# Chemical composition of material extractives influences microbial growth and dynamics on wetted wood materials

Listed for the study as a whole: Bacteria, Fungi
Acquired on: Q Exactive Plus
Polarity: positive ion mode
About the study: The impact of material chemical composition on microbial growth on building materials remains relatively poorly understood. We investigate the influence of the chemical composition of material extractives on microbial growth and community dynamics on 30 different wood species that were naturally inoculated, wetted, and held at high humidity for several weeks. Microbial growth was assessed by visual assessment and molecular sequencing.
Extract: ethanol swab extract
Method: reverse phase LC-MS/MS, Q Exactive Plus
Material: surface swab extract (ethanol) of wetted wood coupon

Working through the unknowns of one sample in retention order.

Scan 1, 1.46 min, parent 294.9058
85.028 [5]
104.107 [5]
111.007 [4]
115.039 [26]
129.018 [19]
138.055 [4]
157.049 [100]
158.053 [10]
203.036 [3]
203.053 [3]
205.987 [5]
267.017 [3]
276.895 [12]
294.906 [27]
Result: No confident formula. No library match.

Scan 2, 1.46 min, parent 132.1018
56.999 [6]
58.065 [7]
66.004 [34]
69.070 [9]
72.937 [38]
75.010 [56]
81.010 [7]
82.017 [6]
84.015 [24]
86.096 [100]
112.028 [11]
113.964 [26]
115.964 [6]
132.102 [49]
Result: By mass alone: 86.096 C5H12N+, 69.070 C5H9+, 58.065 C3H8N+. Often a marker: 86.096 (leucine or isoleucine immonium); isomers are possible. No confident formula. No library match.

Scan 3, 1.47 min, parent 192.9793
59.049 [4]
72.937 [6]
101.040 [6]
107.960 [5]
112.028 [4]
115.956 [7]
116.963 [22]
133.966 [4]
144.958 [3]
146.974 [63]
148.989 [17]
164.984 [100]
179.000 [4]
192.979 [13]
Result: Likely inorganic or metal-containing ion. (p = 0.80)

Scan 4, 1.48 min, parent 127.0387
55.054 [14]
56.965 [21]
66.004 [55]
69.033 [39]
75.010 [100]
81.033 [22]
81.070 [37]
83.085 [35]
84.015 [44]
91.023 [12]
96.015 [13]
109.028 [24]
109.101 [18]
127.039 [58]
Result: By mass alone: 55.054 C4H7+. No confident formula. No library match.

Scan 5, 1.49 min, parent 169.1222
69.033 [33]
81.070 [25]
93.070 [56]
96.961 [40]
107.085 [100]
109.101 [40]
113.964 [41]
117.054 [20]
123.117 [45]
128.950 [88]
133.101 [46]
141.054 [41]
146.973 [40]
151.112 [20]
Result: No confident formula. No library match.

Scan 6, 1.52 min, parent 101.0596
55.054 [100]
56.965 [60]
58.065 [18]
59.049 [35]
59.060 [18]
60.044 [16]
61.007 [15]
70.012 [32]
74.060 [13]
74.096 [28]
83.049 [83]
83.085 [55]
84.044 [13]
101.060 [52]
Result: By mass alone: 59.060 C2H7N2+, 59.049 C3H7O+, 55.054 C4H7+. No confident formula. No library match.

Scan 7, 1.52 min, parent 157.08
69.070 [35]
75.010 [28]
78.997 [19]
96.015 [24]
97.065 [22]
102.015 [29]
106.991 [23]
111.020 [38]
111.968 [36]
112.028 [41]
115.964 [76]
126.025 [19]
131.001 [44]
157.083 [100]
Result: By mass alone: 69.070 C5H9+. No confident formula. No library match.

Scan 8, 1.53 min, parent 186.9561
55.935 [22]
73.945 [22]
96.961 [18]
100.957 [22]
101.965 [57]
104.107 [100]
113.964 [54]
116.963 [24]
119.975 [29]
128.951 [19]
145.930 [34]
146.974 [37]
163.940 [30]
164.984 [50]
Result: Likely inorganic or metal-containing ion. (p = 0.80)
